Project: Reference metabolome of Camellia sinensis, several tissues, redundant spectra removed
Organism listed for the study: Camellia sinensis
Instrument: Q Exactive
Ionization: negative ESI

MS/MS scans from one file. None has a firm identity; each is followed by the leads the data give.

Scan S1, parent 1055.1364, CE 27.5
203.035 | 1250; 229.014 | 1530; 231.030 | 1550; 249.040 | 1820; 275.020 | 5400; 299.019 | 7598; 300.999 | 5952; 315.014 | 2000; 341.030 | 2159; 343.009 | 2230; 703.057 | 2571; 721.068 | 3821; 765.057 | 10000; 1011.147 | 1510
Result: Losses from the precursor: CO2 to 1011.147. [M-H]- of C49H36O27; a weak lead is O=C1OCC(O)C(C2OC(=O)c3cc(O)c(O)c(O)c3-c3c(O)c(O)c(O)c4c3C(=O)OC2C4c2c(O)cc(O)c3c2OC(c2ccc(O)c(O)c2)C(O)C3)OC(=O)c2cc(O)c(O)c(O)c2-c2c1cc(O)c(O)c2O or something close to it. Estimated probability 0.52.
Candidates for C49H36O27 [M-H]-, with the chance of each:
  39% O=C1OCC(O)C(C2OC(=O)c3cc(O)c(O)c(O)c3-c3c(O)c(O)c(O)c4c3C(=O)OC2C4c2c(O)cc(O)c3c2OC(c2ccc(O)c(O)c2)C(O)C3)OC(=O)c2cc(O)c(O)c(O)c2-c2c1cc(O)c(O)c2O
  7% O=C1OCC(O)C(C2OC(=O)c3cc(O)c(O)c(O)c3-c3c(O)c(O)c(O)c4c3C(=O)OC2C4c2c(O)cc3c(c2O)CC(O)C(c2ccc(O)c(O)c2)O3)OC(=O)c2cc(O)c(O)c(O)c2-c2c1cc(O)c(O)c2O
  54% none of these

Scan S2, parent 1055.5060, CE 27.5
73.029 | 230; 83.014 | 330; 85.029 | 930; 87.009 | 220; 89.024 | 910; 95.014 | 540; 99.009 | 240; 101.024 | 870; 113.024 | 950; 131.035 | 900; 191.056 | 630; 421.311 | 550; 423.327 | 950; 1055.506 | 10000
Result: C52H79O22-; most likely C52H80O22 as [M-H]-. No structure assigned. Estimated probability 0.85.

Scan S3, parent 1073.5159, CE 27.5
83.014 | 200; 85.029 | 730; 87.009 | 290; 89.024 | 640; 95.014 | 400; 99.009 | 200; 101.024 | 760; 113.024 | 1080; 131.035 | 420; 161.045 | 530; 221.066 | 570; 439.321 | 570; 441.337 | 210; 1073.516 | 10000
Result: [M-H]- of C52H82O23; a weak lead is CC1(C)CCC2(O)C(=O)CC3(C)C(=CCC4C5(C)CCC(OC6OC(C(=O)O)C(O)C(OC7OC(CO)C(O)C(O)C7OC7OCC(O)C(O)C7O)C6OC6OC(CO)C(O)C(O)C6O)C(C)(C)C5CCC43C)C2C1 or something close to it. Estimated probability 0.52.

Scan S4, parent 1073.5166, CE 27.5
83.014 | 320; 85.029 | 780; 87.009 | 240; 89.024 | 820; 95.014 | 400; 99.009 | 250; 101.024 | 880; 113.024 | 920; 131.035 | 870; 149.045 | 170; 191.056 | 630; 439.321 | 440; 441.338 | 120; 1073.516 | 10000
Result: Assigned ions: 113.024 C5H5O3-, 101.024 C4H5O3-. [M-H]- of C52H82O23; a weak lead is CC1(C)CCC2(O)C(=O)CC3(C)C(=CCC4C5(C)CCC(OC6OC(C(=O)O)C(O)C(OC7OC(CO)C(O)C(O)C7OC7OCC(O)C(O)C7O)C6OC6OC(CO)C(O)C(O)C6O)C(C)(C)C5CCC43C)C2C1 or something close to it. Estimated probability 0.52.

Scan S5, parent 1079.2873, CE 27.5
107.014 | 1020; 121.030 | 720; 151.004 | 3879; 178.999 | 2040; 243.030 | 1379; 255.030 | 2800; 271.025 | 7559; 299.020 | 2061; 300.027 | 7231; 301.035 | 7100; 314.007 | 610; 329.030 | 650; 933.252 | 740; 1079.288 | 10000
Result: Fragments: 933.252 C39H49O26-, 301.035 C15H9O7-, 243.030 C13H7O5-, 121.030 C7H5O2-. [M-H]- of C48H56O28; a weak lead is CC1OC(OCC2OC(Oc3c(-c4ccc(O)c(O)c4)oc4cc(O)cc(O)c4c3=O)C(OC(=O)C=Cc3ccc(O)cc3)C(OC3OC(CO)C(O)C(O)C3O)C2O)C(O)C(OC2OC(CO)C(O)C(O)C2O)C1O or something close to it. Estimated probability 0.52.
Candidates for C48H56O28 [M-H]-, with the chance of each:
  11% CC1OC(OCC2OC(Oc3c(-c4ccc(O)c(O)c4)oc4cc(O)cc(O)c4c3=O)C(OC(=O)C=Cc3ccc(O)cc3)C(OC3OC(CO)C(O)C(O)C3O)C2O)C(O)C(OC2OC(CO)C(O)C(O)C2O)C1O
  89% none of these

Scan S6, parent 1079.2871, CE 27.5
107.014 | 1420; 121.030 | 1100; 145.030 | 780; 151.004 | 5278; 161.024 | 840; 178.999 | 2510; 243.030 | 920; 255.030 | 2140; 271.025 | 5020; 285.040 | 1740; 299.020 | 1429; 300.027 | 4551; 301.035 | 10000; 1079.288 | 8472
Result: Main product ions: 301.035 C15H9O7-, 285.040 C15H9O6-. [M-H]- of C48H56O28; a weak lead is CC1OC(OCC2OC(Oc3c(-c4ccc(O)c(O)c4)oc4cc(O)cc(O)c4c3=O)C(OC(=O)C=Cc3ccc(O)cc3)C(OC3OC(CO)C(O)C(O)C3O)C2O)C(O)C(OC2OC(CO)C(O)C(O)C2O)C1O or something close to it. Estimated probability 0.52.
Candidates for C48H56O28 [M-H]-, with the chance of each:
  11% CC1OC(OCC2OC(Oc3c(-c4ccc(O)c(O)c4)oc4cc(O)cc(O)c4c3=O)C(OC(=O)C=Cc3ccc(O)cc3)C(OC3OC(CO)C(O)C(O)C3O)C2O)C(O)C(OC2OC(CO)C(O)C(O)C2O)C1O
  89% none of these

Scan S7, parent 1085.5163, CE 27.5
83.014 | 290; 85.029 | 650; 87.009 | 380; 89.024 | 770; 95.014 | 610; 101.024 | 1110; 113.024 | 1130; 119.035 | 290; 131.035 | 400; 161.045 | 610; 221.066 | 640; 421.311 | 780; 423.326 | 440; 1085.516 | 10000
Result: Main product ions: 421.311 C29H41O2-, 113.024 C5H5O3-, 101.024 C4H5O3-. [M-H]- of C53H82O23; a weak lead is CC1(C)CCC2=C(C1)C1=CCC3C4(C)CCC(OC5OC(C(=O)O)C(O)C(OC6OC(CO)C(O)C(O)C6OC6OC(CO)C(O)C(O)C6O)C5OC5OC(CO)C(O)C(O)C5O)C(C)(C)C4CCC3(C)C1(C)CC2=O or something close to it. Estimated probability 0.50.
Candidates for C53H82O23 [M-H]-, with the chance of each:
  18% CC1(C)CCC2=C(C1)C1=CCC3C4(C)CCC(OC5OC(C(=O)O)C(O)C(OC6OC(CO)C(O)C(O)C6OC6OC(CO)C(O)C(O)C6O)C5OC5OC(CO)C(O)C(O)C5O)C(C)(C)C4CCC3(C)C1(C)CC2=O
  82% none of these

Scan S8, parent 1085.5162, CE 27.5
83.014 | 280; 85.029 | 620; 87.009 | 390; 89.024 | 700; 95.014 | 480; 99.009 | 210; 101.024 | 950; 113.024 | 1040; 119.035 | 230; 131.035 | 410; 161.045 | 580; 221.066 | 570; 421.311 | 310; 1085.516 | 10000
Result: [M-H]- of C53H82O23; a weak lead is CC1(C)CCC2=C(C1)C1=CCC3C4(C)CCC(OC5OC(C(=O)O)C(O)C(OC6OC(CO)C(O)C(O)C6OC6OC(CO)C(O)C(O)C6O)C5OC5OC(CO)C(O)C(O)C5O)C(C)(C)C4CCC3(C)C1(C)CC2=O or something close to it. Estimated probability 0.50.
Candidates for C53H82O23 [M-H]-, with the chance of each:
  18% CC1(C)CCC2=C(C1)C1=CCC3C4(C)CCC(OC5OC(C(=O)O)C(O)C(OC6OC(CO)C(O)C(O)C6OC6OC(CO)C(O)C(O)C6O)C5OC5OC(CO)C(O)C(O)C5O)C(C)(C)C4CCC3(C)C1(C)CC2=O
  82% none of these

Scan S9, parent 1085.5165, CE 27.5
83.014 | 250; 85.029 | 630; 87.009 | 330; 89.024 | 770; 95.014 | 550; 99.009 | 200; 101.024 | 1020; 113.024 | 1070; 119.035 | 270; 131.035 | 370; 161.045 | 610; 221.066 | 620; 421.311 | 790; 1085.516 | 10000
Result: [M-H]- of C53H82O23; a weak lead is CC1(C)CCC2=C(C1)C1=CCC3C4(C)CCC(OC5OC(C(=O)O)C(O)C(OC6OC(CO)C(O)C(O)C6OC6OC(CO)C(O)C(O)C6O)C5OC5OC(CO)C(O)C(O)C5O)C(C)(C)C4CCC3(C)C1(C)CC2=O or something close to it. Estimated probability 0.50.
Candidates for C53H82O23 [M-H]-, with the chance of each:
  18% CC1(C)CCC2=C(C1)C1=CCC3C4(C)CCC(OC5OC(C(=O)O)C(O)C(OC6OC(CO)C(O)C(O)C6OC6OC(CO)C(O)C(O)C6O)C5OC5OC(CO)C(O)C(O)C5O)C(C)(C)C4CCC3(C)C1(C)CC2=O
  82% none of these

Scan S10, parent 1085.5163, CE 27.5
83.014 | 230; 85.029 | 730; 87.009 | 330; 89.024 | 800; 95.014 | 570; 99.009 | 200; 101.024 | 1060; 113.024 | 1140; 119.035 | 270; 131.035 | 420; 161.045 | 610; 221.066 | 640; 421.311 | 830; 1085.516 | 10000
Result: Fragments: 421.311 C29H41O2-, 221.066 C8H13O7-, 113.024 C5H5O3-, 101.024 C4H5O3-, 89.024 C3H5O3-, 85.029 C4H5O2-. [M-H]- of C53H82O23; a weak lead is CC1(C)CCC2=C(C1)C1=CCC3C4(C)CCC(OC5OC(C(=O)O)C(O)C(OC6OC(CO)C(O)C(O)C6OC6OC(CO)C(O)C(O)C6O)C5OC5OC(CO)C(O)C(O)C5O)C(C)(C)C4CCC3(C)C1(C)CC2=O or something close to it. Estimated probability 0.50.
Candidates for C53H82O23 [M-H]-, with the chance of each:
  18% CC1(C)CCC2=C(C1)C1=CCC3C4(C)CCC(OC5OC(C(=O)O)C(O)C(OC6OC(CO)C(O)C(O)C6OC6OC(CO)C(O)C(O)C6O)C5OC5OC(CO)C(O)C(O)C5O)C(C)(C)C4CCC3(C)C1(C)CC2=O
  82% none of these

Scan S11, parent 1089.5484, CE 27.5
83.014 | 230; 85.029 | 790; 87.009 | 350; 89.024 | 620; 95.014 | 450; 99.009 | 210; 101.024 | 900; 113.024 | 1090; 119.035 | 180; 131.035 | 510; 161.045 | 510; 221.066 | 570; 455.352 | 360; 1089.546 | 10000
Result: [M-H]- of C53H86O23; a weak lead is CC1(C)CCC2(CO)C(O)CC3(C)C(=CCC4C5(C)CCC(OC6OC(C(=O)O)C(O)C(OC7OCC(O)C(O)C7OC7OC(CO)C(O)C(O)C7O)C6OC6OC(CO)C(O)C(O)C6O)C(C)(C)C5CCC43C)C2C1 or something close to it. Likely class: Prenol lipids. Estimated probability 0.50.

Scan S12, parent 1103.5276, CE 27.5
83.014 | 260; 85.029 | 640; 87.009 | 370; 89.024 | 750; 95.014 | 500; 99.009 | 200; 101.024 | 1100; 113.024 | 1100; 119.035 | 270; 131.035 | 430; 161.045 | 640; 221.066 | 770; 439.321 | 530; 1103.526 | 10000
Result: [M-H]- of C53H84O24; a weak lead is Camellidin II, CC1(C)CCC2C(=O)CC3(C)C(=CCC4C5(C)CCC(OC6OC(C(=O)O)C(O)C(OC7OC(CO)C(O)C(O)C7OC7OC(CO)C(O)C(O)C7O)C6OC6OC(CO)C(O)C(O)C6O)C(C)(C)C5CCC43C)C2(O)C1 or something close to it. Estimated probability 0.50.

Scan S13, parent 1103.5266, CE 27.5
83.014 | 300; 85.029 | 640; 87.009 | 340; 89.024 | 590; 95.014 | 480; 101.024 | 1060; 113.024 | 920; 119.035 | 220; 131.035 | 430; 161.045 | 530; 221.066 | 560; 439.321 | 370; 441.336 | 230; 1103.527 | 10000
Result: [M-H]- of C53H84O24; a weak lead is Camellidin II, CC1(C)CCC2C(=O)CC3(C)C(=CCC4C5(C)CCC(OC6OC(C(=O)O)C(O)C(OC7OC(CO)C(O)C(O)C7OC7OC(CO)C(O)C(O)C7O)C6OC6OC(CO)C(O)C(O)C6O)C(C)(C)C5CCC43C)C2(O)C1 or something close to it. Estimated probability 0.50.

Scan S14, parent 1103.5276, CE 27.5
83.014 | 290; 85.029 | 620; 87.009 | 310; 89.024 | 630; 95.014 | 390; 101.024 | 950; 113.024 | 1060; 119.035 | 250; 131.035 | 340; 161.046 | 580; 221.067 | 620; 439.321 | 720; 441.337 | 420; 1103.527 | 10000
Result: [M-H]- of C53H84O24; a weak lead is Camellidin II, CC1(C)CCC2C(=O)CC3(C)C(=CCC4C5(C)CCC(OC6OC(C(=O)O)C(O)C(OC7OC(CO)C(O)C(O)C7OC7OC(CO)C(O)C(O)C7O)C6OC6OC(CO)C(O)C(O)C6O)C(C)(C)C5CCC43C)C2(O)C1 or something close to it. Estimated probability 0.50.

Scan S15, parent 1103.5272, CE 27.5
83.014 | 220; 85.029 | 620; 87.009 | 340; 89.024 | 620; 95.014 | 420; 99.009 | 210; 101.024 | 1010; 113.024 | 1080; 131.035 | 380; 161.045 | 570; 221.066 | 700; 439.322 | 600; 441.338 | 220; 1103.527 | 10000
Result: Fragments: 221.066 C8H13O7-, 113.024 C5H5O3-, 101.024 C4H5O3-. [M-H]- of C53H84O24; a weak lead is Camellidin II, CC1(C)CCC2C(=O)CC3(C)C(=CCC4C5(C)CCC(OC6OC(C(=O)O)C(O)C(OC7OC(CO)C(O)C(O)C7OC7OC(CO)C(O)C(O)C7O)C6OC6OC(CO)C(O)C(O)C6O)C(C)(C)C5CCC43C)C2(O)C1 or something close to it. Estimated probability 0.50.

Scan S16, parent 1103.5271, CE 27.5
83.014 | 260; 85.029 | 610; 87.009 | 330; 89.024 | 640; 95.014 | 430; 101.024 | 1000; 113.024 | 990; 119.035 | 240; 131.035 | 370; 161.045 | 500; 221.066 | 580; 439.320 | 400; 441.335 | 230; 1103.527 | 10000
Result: [M-H]- of C53H84O24; a weak lead is Camellidin II, CC1(C)CCC2C(=O)CC3(C)C(=CCC4C5(C)CCC(OC6OC(C(=O)O)C(O)C(OC7OC(CO)C(O)C(O)C7OC7OC(CO)C(O)C(O)C7O)C6OC6OC(CO)C(O)C(O)C6O)C(C)(C)C5CCC43C)C2(O)C1 or something close to it. Estimated probability 0.50.

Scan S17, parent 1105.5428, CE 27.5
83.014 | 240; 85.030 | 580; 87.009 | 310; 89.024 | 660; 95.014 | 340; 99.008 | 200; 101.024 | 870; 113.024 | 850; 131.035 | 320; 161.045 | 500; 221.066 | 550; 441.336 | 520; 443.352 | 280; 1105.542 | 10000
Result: Assigned ions: 161.045 C6H9O5-, 113.024 C5H5O3-, 101.024 C4H5O3-, 95.014 C5H3O2-, 89.024 C3H5O3-, 85.030 C4H5O2-. [M-H]- of C53H86O24; a weak lead is CC1(C)CC(O)C2(CO)C(O)CC3(C)C(=CCC4C5(C)CCC(OC6OC(C(=O)O)C(O)C(OC7OCC(O)C(O)C7OC7OC(CO)C(O)C(O)C7O)C6OC6OC(CO)C(O)C(O)C6O)C(C)(C)C5CCC43C)C2C1 or something close to it. Estimated probability 0.52.

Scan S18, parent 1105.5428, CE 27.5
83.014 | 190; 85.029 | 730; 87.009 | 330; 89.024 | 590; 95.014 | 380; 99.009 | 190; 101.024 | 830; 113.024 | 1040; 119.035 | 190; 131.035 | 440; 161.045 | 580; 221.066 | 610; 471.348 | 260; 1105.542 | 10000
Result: [M-H]- of C53H86O24; a weak lead is CC1(C)CC(O)C2(CO)C(O)CC3(C)C(=CCC4C5(C)CCC(OC6OC(C(=O)O)C(O)C(OC7OCC(O)C(O)C7OC7OC(CO)C(O)C(O)C7O)C6OC6OC(CO)C(O)C(O)C6O)C(C)(C)C5CCC43C)C2C1 or something close to it. Estimated probability 0.52.

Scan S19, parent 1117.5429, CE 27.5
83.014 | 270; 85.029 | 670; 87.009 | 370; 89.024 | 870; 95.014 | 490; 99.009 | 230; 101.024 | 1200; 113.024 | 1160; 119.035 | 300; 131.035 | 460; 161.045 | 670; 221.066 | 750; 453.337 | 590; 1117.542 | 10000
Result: Fragment formulas: 221.066 C8H13O7-, 113.024 C5H5O3-, 101.024 C4H5O3-, 89.024 C3H5O3-. [M-H]- of C54H86O24; a weak lead is CC1(C)CCC2(CO)C(=O)CC3(C)C(=CCC4C5(C)CCC(OC6OC(C(=O)O)C(O)C(OC7OC(CO)C(O)C(O)C7OC7OC(CO)C(O)C(O)C7O)C6OC6OC(CO)C(O)C(O)C6O)C(C)(C)C5CCC43C)C2C1 or something close to it. Estimated probability 0.51.

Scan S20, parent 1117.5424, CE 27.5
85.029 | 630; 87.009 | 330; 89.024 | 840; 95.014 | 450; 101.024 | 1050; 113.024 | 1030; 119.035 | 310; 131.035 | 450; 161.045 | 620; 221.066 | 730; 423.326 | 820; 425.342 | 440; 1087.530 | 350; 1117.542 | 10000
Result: [M-H]- of C54H86O24; a weak lead is CC1(C)CCC2(CO)C(=O)CC3(C)C(=CCC4C5(C)CCC(OC6OC(C(=O)O)C(O)C(OC7OC(CO)C(O)C(O)C7OC7OC(CO)C(O)C(O)C7O)C6OC6OC(CO)C(O)C(O)C6O)C(C)(C)C5CCC43C)C2C1 or something close to it. Estimated probability 0.51.

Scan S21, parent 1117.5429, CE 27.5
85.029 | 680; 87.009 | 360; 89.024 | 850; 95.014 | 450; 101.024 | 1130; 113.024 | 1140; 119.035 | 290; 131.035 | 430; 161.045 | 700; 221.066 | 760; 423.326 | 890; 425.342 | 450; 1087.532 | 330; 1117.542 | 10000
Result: Losses from the precursor: CH2O to 1087.532. [M-H]- of C54H86O24; a weak lead is CC1(C)CCC2(CO)C(=O)CC3(C)C(=CCC4C5(C)CCC(OC6OC(C(=O)O)C(O)C(OC7OC(CO)C(O)C(O)C7OC7OC(CO)C(O)C(O)C7O)C6OC6OC(CO)C(O)C(O)C6O)C(C)(C)C5CCC43C)C2C1 or something close to it. Estimated probability 0.51.

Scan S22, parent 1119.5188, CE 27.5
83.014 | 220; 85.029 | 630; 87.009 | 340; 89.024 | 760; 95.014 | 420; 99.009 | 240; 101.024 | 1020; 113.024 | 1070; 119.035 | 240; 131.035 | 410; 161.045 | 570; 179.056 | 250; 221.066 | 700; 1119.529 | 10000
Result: Assigned ions: 221.066 C8H13O7-, 161.045 C6H9O5-, 113.024 C5H5O3-, 101.024 C4H5O3-, 89.024 C3H5O3-, 85.029 C4H5O2-. [M-H]- of C53H84O25; a weak lead is Saponarioside G, CC1(C)CCC2(C(=O)OC3OC(COC4OC(CO)C(O)C(O)C4O)C(O)C(OC4OC(CO)C(O)C(O)C4O)C3O)C(O)CC3(C)C(=CCC4C5(C)CCC(OC6OCC(O)C(O)C6O)C(C)(C(=O)O)C5CCC43C)C2C1 or something close to it. Estimated probability 0.51.

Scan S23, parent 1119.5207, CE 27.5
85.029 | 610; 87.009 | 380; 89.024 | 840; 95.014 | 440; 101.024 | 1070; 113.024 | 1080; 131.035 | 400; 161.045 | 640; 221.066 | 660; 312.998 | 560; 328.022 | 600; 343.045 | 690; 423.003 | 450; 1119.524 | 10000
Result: [M-H]- of C53H84O25; a weak lead is Saponarioside G, CC1(C)CCC2(C(=O)OC3OC(COC4OC(CO)C(O)C(O)C4O)C(O)C(OC4OC(CO)C(O)C(O)C4O)C3O)C(O)CC3(C)C(=CCC4C5(C)CCC(OC6OCC(O)C(O)C6O)C(C)(C(=O)O)C5CCC43C)C2C1 or something close to it. Estimated probability 0.51.

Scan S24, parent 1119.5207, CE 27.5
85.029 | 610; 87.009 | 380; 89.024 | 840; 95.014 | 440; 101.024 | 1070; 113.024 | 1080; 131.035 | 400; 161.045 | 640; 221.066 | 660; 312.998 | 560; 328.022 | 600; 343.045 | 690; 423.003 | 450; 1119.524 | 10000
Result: Fragments: 113.024 C5H5O3-, 101.024 C4H5O3-. [M-H]- of C53H84O25; a weak lead is Saponarioside G, CC1(C)CCC2(C(=O)OC3OC(COC4OC(CO)C(O)C(O)C4O)C(O)C(OC4OC(CO)C(O)C(O)C4O)C3O)C(O)CC3(C)C(=CCC4C5(C)CCC(OC6OCC(O)C(O)C6O)C(C)(C(=O)O)C5CCC43C)C2C1 or something close to it. Estimated probability 0.51.

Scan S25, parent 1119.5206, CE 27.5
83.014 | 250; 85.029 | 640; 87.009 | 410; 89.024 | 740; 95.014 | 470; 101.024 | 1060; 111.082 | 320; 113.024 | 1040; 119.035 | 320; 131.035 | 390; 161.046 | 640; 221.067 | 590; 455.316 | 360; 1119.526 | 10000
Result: [M-H]- of C53H84O25; a weak lead is Saponarioside G, CC1(C)CCC2(C(=O)OC3OC(COC4OC(CO)C(O)C(O)C4O)C(O)C(OC4OC(CO)C(O)C(O)C4O)C3O)C(O)CC3(C)C(=CCC4C5(C)CCC(OC6OCC(O)C(O)C6O)C(C)(C(=O)O)C5CCC43C)C2C1 or something close to it. Likely class: Prenol lipids. Estimated probability 0.51.

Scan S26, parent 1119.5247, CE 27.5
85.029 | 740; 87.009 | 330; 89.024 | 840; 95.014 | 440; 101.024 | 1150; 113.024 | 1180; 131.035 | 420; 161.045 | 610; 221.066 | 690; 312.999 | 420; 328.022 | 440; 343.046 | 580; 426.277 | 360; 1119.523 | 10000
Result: [M-H]- of C53H84O25; a weak lead is Saponarioside G, CC1(C)CCC2(C(=O)OC3OC(COC4OC(CO)C(O)C(O)C4O)C(O)C(OC4OC(CO)C(O)C(O)C4O)C3O)C(O)CC3(C)C(=CCC4C5(C)CCC(OC6OCC(O)C(O)C6O)C(C)(C(=O)O)C5CCC43C)C2C1 or something close to it. Estimated probability 0.51.

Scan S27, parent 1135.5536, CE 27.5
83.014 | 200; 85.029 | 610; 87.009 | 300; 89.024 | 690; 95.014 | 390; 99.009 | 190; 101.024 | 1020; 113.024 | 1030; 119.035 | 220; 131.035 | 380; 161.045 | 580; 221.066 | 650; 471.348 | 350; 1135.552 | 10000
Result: [M-H]- of C54H88O25; a weak lead is CC1OC(OC2C(OC3C(OC4CCC5(C)C(CCC6(C)C5CC=C5C7CC(C)(C)C(O)C(O)C7(CO)C(O)CC56C)C4(C)C)OC(C(=O)O)C(OC4OC(CO)C(O)C(O)C4O)C3O)OC(CO)C(O)C2O)C(O)C(O)C1O or something close to it. Estimated probability 0.52.

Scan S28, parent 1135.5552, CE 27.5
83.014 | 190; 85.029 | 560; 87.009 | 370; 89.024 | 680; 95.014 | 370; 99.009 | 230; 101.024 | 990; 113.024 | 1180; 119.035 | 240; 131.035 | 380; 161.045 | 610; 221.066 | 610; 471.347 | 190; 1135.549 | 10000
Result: Low-mass fragments fit 113.024 C5H5O3-, 101.024 C4H5O3-, 99.009 C4H3O3-, 95.014 C5H3O2-, 89.024 C3H5O3-, 87.009 C3H3O3-, 85.029 C4H5O2-, 83.014 C4H3O2-. Often a marker: 113.024 (hexuronic acid or hexose fragment), 89.024 (lactate); isomers are possible.

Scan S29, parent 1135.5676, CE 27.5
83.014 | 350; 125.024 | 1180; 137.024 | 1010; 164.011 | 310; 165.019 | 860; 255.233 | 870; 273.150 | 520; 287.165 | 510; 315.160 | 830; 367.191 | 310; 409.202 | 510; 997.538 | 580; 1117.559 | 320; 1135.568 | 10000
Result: Losses from the precursor: H2O to 1117.559. Low-mass fragments fit 125.024 C6H5O3-, 83.014 C4H3O2-.
